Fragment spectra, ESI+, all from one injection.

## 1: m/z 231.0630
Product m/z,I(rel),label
199.0365,1.00,C10H8NaO3+
231.0636,0.97,C11H12NaO4+ precursor
213.1273,0.93,
201.1276,0.67,
97.0289,0.36,C5H5O2+
185.1325,0.34,
127.0390,0.30,C6H7O3+
85.0289,0.29,C4H5O2+
109.0287,0.24,C6H5O2+
81.0340,0.22,C5H5O+
157.1012,0.22,
213.0527,0.19,C11H10NaO3+
119.0859,0.18,C9H11+
198.1041,0.17,
200.1199,0.16,
203.0680,0.15,C10H12NaO3+
203.1437,0.15,
99.0447,0.15,C5H7O2+
170.1092,0.15,
143.0858,0.15,
145.1018,0.14,
187.1118,0.14,
Assignment: Ion C11H12NaO4+, likely [M+Na]+ of C11H12O4; structure open. Confidence 0.81. Observed at 253 s.

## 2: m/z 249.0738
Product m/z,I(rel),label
231.0627,1.00,C11H12NaO4+
199.0364,0.47,
249.0731,0.21,C11H14NaO5+ precursor
203.0673,0.09,C10H12NaO3+
213.1279,0.09,
213.0521,0.09,
231.1376,0.08,
85.0289,0.04,C4H5O2+
81.0706,0.04,C6H9+
201.1276,0.04,
Assignment: [M+Na]+ of C11H14O5; best candidate, uncertain: Genipin, COC(=O)C1=COC(O)C2C(CO)=CCC12. Likely class: Prenol lipids. Confidence 0.57. Observed at 254 s.
Chance of each structure for C11H14O5 [M+Na]+: Genipin, COC(=O)C1=COC(O)C2C(CO)=CCC12 0.57; COC(=O)C1=C2CCC(C)=C2C(O)OC1O 0.07; not listed 0.36

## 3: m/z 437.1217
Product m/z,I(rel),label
229.0471,1.00,C11H10NaO4+
409.1259,0.68,C21H22NaO7+
405.0945,0.67,C21H18NaO7+
437.1216,0.57,C22H22NaO8+ precursor
231.0627,0.45,C11H12NaO4+
198.0284,0.30,C10H7NaO3+•
199.0364,0.27,C10H8NaO3+
373.0676,0.26,
197.0208,0.22,C10H6NaO3+
377.0987,0.20,
231.0265,0.19,C10H8NaO5+
419.1114,0.12,C22H20NaO7+
393.0927,0.12,
203.1795,0.11,
207.0658,0.07,C11H11O4+
201.1639,0.07,
202.0607,0.07,
230.0551,0.06,
391.1147,0.06,C21H20NaO6+
189.1645,0.06,
187.1486,0.06,C14H19+
381.1289,0.06,
Assignment: Ion C22H22NaO8+, likely [M+Na]+ of C22H22O8; structure open. Confidence 0.87. Observed at 256 s.

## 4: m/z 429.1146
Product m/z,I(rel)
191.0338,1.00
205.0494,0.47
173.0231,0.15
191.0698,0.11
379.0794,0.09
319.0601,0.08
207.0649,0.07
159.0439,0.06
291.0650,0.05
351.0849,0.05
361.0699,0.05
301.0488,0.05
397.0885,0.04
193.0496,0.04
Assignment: Likely metal adduct ion. Confidence 0.68. Observed at 256 s.

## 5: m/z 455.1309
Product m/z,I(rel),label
229.0470,1.00,C11H10NaO4+
437.1202,0.51,C22H22NaO8+
405.0941,0.38,
455.1310,0.27,C22H24NaO9+ precursor
231.0625,0.25,C11H12NaO4+
373.0679,0.24,
198.0286,0.21,C10H7NaO3+•
423.1045,0.21,C21H20NaO8+
197.0207,0.19,C10H6NaO3+
377.0991,0.14,C20H18NaO6+
199.0365,0.12,C10H8NaO3+
409.1254,0.11,C21H22NaO7+
247.0571,0.05,
345.0728,0.05,
230.0546,0.04,
Assignment: Best ion formula, uncertain: C22H24NaO9+. Confidence 0.66. Observed at 257 s.

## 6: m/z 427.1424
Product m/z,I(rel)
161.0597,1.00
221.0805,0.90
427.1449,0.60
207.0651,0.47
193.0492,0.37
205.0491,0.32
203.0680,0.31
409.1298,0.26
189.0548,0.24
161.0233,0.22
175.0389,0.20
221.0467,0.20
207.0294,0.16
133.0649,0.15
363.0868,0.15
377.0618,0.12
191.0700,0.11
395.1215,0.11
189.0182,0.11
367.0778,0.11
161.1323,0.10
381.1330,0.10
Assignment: Small ions: 161.1323 C12H17+. Formula: undetermined. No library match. Observed at 260 s.

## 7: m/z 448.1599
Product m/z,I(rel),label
207.0651,1.00,C11H11O4+
395.1122,0.82,C22H19O7+
303.0649,0.52,C19H11O4+
363.0859,0.40,C21H15O6+
193.0495,0.38,C10H9O4+
175.0389,0.35,C10H7O3+
335.0909,0.34,C20H15O5+
307.0959,0.26,C19H15O4+
275.0700,0.23,
381.0966,0.19,C21H17O7+
321.0754,0.17,C19H13O5+
331.0598,0.17,C20H11O5+
337.1064,0.12,C20H17O5+
147.0439,0.12,C9H7O2+
277.0855,0.10,
349.0702,0.09,C20H13O6+
353.1018,0.09,C20H17O6+
293.0804,0.09,
305.0804,0.08,C19H13O4+
291.1012,0.08,C19H15O3+
249.0909,0.07,C17H13O2+
319.0956,0.07,
Assignment: Ion C22H26NO9+, likely [M+NH4]+ of C22H22O9; structure open. This ion alone may not settle the call. Confidence 0.72. Observed at 261 s.

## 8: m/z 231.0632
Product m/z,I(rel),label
85.0290,1.00,C4H5O2+
83.0497,0.68,C5H7O+
111.0444,0.41,C6H7O2+
213.1278,0.13,
231.0641,0.13,C11H12NaO4+ precursor
129.0546,0.11,C6H9O3+
171.0652,0.11,C8H11O4+
199.0365,0.09,C10H8NaO3+
127.0389,0.07,C6H7O3+
203.1432,0.07,
185.1325,0.06,
Assignment: Best ion formula, uncertain: C11H12NaO4+. A better scan would help confirm this. Confidence 0.60. Observed at 261 s.

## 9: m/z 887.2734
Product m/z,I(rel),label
229.0471,1.00,C11H10NaO4+
455.1310,0.94,C22H24NaO9+
437.1203,0.86,C22H22NaO8+
405.0937,0.30,C21H18NaO7+
231.0626,0.21,C11H12NaO4+
373.0683,0.19,C20H14NaO6+
197.0208,0.16,C10H6NaO3+
198.0286,0.11,C10H7NaO3+•
423.1047,0.11,C21H20NaO8+
377.0999,0.10,C20H18NaO6+
199.0366,0.06,C10H8NaO3+
Assignment: Best ion formula, uncertain: C44H48NaO18+. Confidence 0.70. Observed at 262 s.

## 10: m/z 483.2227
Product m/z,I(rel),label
235.1690,1.00,C15H23O2+
217.1586,0.63,C15H21O+
451.1000,0.55,
439.1366,0.36,
189.1637,0.22,C14H21+
260.0653,0.18,
229.0474,0.18,
199.1481,0.15,C15H19+
119.0858,0.14,C9H11+
179.1068,0.13,C11H15O2+
395.1457,0.12,
159.1166,0.12,C12H15+
261.0732,0.12,
145.1013,0.12,C11H13+
407.1085,0.12,
95.0860,0.11,C7H11+
133.1011,0.11,C10H13+
465.0744,0.11,
161.0963,0.11,C11H13O+
105.0703,0.11,C8H9+
201.1632,0.08,C15H21+
107.0858,0.07,C8H11+
Assignment: Best ion formula, uncertain: C24H35O10+. This ion alone may not settle the call. Confidence 0.65. Observed at 265 s.

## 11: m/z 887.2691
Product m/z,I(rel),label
229.0470,1.00,C11H10NaO4+
437.1206,0.72,C22H22NaO8+
455.1311,0.66,C22H24NaO9+
405.0944,0.22,C21H18NaO7+
231.0625,0.19,C11H12NaO4+
373.0681,0.17,C20H14NaO6+
197.0208,0.15,C10H6NaO3+
199.0365,0.09,C10H8NaO3+
198.0285,0.09,
377.0992,0.08,C20H18NaO6+
Assignment: Best ion formula, uncertain: C44H48NaO18+. Confidence 0.70. Observed at 265 s.

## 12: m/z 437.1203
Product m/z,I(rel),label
199.0365,1.00,C10H8NaO3+
419.1097,1.00,C22H20NaO7+
231.0627,0.96,C11H12NaO4+
437.1229,0.87,C22H22NaO8+ precursor
229.0471,0.66,C11H10NaO4+
405.0948,0.49,C21H18NaO7+
207.0651,0.31,C11H11O4+
208.0685,0.30,
230.0549,0.17,C11H11NaO4+•
409.1259,0.16,C21H22NaO7+
213.0523,0.14,C11H10NaO3+
361.1042,0.11,C20H18NaO5+
387.0827,0.11,
175.0389,0.10,C10H7O3+
193.0495,0.08,C10H9O4+
176.0422,0.07,
198.0297,0.07,
377.1003,0.06,C20H18NaO6+
194.0537,0.05,
197.0218,0.05,C10H6NaO3+
373.0703,0.05,
Assignment: Ion C22H22NaO8+, likely [M+Na]+ of C22H22O8; structure open. Confidence 0.78. Observed at 267 s.

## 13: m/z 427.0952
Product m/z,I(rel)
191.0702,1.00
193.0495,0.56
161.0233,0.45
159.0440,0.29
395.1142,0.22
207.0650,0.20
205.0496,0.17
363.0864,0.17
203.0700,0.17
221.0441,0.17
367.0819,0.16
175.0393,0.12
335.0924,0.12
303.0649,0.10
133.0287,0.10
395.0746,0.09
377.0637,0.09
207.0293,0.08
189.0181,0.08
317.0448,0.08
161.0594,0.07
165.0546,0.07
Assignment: Candidate ion formulas, none certain: C21H19N2O6S+ 0.63. If right, neutral C21H18N2O6S, [M+H]+. Assuming C21H19N2O6S+: assigned ions: 363.0864 C21H15O6+, 335.0924 C20H15O5+, 221.0441 C11H9O5+, 207.0650 C11H11O4+, 207.0293 C10H7O5+, 205.0496 C11H9O4+, 203.0700 C12H11O3+, 193.0495 C10H9O4+, 191.0702 C11H11O3+, 175.0393 C10H7O3+, 165.0546 C9H9O3+, 161.0594 C10H9O2+, 161.0233 C9H5O3+, 159.0440 C10H7O2+, 133.0287 C8H5O2+. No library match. Observed at 267 s.

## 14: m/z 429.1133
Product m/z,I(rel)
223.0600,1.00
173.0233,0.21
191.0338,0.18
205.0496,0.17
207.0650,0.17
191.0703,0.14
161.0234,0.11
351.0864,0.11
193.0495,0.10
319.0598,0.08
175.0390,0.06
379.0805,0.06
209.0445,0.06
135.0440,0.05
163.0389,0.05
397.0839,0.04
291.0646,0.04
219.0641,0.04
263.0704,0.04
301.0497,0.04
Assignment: Likely metal adduct ion. Confidence 0.65. Observed at 268 s.

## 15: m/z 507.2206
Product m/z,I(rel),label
507.2196,1.00,C24H36NaO10+ precursor
463.2347,0.18,
489.2102,0.13,C24H34NaO9+
289.0527,0.13,C9H14NaO9+
223.0599,0.12,C11H11O5+
373.2177,0.08,
224.0636,0.08,
355.2065,0.05,
287.0384,0.05,C9H12NaO9+
421.2189,0.04,C21H34NaO7+
419.2043,0.04,C21H32NaO7+
257.1177,0.04,C16H17O3+
445.2208,0.04,C23H34NaO7+
261.1127,0.03,C15H17O4+
235.0985,0.03,
479.2484,0.03,
215.1067,0.02,C14H15O2+
229.1227,0.02,C15H17O2+
214.0996,0.02,C14H14O2+•
403.2103,0.02,C21H32NaO6+
375.1950,0.02,
259.1681,0.02,C15H24NaO2+
Assignment: Best ion formula, uncertain: C24H36NaO10+. A better scan would help confirm this. Confidence 0.70. Observed at 268 s.

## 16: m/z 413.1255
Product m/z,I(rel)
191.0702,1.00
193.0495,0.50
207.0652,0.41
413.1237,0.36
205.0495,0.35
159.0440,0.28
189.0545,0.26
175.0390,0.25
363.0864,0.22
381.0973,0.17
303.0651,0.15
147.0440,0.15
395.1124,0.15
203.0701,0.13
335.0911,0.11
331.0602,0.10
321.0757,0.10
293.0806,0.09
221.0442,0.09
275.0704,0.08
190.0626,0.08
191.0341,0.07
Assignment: Candidate ion formulas, none certain: C21H22N2O5P+ 0.11. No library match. Observed at 268 s.

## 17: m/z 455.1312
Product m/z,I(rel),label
455.1312,1.00,C22H24NaO9+ precursor
229.0471,0.93,C11H10NaO4+
437.1204,0.69,C22H22NaO8+
231.0263,0.36,C10H8NaO5+
405.0943,0.34,
231.0627,0.27,C11H12NaO4+
373.0677,0.23,
198.0287,0.18,C10H7NaO3+•
423.1053,0.18,C21H20NaO8+
197.0209,0.17,C10H6NaO3+
199.0365,0.15,C10H8NaO3+
377.0993,0.13,C20H18NaO6+
409.1269,0.07,C21H22NaO7+
247.0571,0.05,C11H12NaO5+
345.0729,0.04,
230.0551,0.04,
202.0600,0.04,
Assignment: Best ion formula, uncertain: C22H24NaO9+. Confidence 0.66. Observed at 269 s.

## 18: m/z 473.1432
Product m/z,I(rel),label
231.0628,1.00,C11H12NaO4+
199.0365,0.31,C10H8NaO3+
265.0687,0.19,C11H14NaO6+
473.1394,0.12,C22H26NaO10+ precursor
247.0584,0.08,C11H12NaO5+
213.0527,0.05,C11H10NaO3+
Assignment: Ion C22H26NaO10+, likely [M+Na]+ of C22H26O10; structure open. Confidence 0.72. Observed at 270 s.

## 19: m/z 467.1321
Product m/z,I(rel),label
198.0287,1.00,C10H7NaO3+•
435.1050,0.34,C22H20NaO8+
229.0470,0.23,C11H10NaO4+
439.1366,0.22,C22H24NaO8+
407.1097,0.16,C21H20NaO7+
230.0548,0.13,C11H11NaO4+•
202.0599,0.13,C10H11NaO3+•
467.1316,0.11,C23H24NaO9+ precursor
201.0521,0.09,C10H10NaO3+
261.0729,0.08,C12H14NaO5+
403.0782,0.08,
391.1158,0.07,C21H20NaO6+
259.0573,0.06,C12H12NaO5+
260.0656,0.05,
Assignment: Best ion formula, uncertain: C23H24NaO9+. A better scan would help confirm this. Confidence 0.59. Observed at 272 s.

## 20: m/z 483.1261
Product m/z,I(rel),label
483.1275,1.00,C23H24NaO10+ precursor
451.0993,0.34,C22H20NaO9+
439.1348,0.12,
407.1107,0.10,C21H20NaO7+
277.0692,0.09,C12H14NaO6+
231.0271,0.08,C10H8NaO5+
245.0436,0.08,
217.1590,0.06,C15H21O+
395.1478,0.06,C21H24NaO6+
419.0759,0.06,
261.0747,0.05,C12H14NaO5+
201.1650,0.05,C15H21+
231.0632,0.05,C11H12NaO4+
377.1378,0.04,C21H22NaO5+
433.0928,0.04,
235.1687,0.04,
246.0511,0.04,C11H11NaO5+•
202.0613,0.03,
145.1011,0.03,C11H13+
191.0706,0.03,C11H11O3+
134.0594,0.03,
219.1741,0.03,
Assignment: Ion C23H24NaO10+, likely [M+Na]+ of C23H24O10; structure open. A better scan would help confirm this. Confidence 0.73. Observed at 273 s.

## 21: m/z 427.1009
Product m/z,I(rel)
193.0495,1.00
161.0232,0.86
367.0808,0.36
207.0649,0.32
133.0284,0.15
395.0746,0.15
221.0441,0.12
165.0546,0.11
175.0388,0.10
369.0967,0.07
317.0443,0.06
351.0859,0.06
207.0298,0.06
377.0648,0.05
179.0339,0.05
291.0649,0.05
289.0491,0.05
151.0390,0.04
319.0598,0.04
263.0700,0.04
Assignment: Mass differences fit CH4O to 395.0746, C2H4O2 to 367.0808. Candidate ion formulas, none certain: C22H19O9+ 0.69; C21H16N4NaO5+ 0.10. Assuming C22H19O9+: main product ions: 377.0648 C21H13O7+, 369.0967 C20H17O7+, 367.0808 C20H15O7+, 351.0859 C20H15O6+, 319.0598 C19H11O5+, 291.0649 C18H11O4+, 263.0700 C17H11O3+, 221.0441 C11H9O5+, 207.0649 C11H11O4+, 207.0298 C10H7O5+, 193.0495 C10H9O4+, 179.0339 C9H7O4+, 175.0388 C10H7O3+, 165.0546 C9H9O3+, 161.0232 C9H5O3+, 151.0390 C8H7O3+, 133.0284 C8H5O2+. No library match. Observed at 273 s.

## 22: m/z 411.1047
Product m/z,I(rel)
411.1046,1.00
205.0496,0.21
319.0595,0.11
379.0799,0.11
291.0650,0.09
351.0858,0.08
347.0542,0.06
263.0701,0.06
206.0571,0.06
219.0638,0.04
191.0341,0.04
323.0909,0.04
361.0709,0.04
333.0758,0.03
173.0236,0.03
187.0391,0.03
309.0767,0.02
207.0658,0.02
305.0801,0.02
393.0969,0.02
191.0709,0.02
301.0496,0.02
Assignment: Mass differences fit CH4O to 379.0799. Candidate ion formulas, none certain: C20H20NaO8+ 0.71. If right, neutral C20H20O8, [M+Na]+. Assuming C20H20NaO8+: main product ions: 379.0799 C19H16NaO7+, 351.0858 C20H15O6+, 333.0758 C20H13O5+, 323.0909 C19H15O5+, 319.0595 C19H11O5+, 309.0767 C18H13O5+, 291.0650 C18H11O4+, 263.0701 C17H11O3+, 219.0638 C10H12NaO4+, 207.0658 C11H11O4+, 205.0496 C11H9O4+, 191.0709 C11H11O3+, 191.0341 C10H7O4+, 187.0391 C11H7O3+. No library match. Observed at 274 s.

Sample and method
Organism or sample type: Stachytarpheta cayennensis
MS platform: Q Exactive
This injection: method: C18 reverse phase, positive mode, Q Exactive; latitude and longitude as deposited: 21.63 N, 158.04 W; material: plant; extract: methanol-water (4:1)
Study: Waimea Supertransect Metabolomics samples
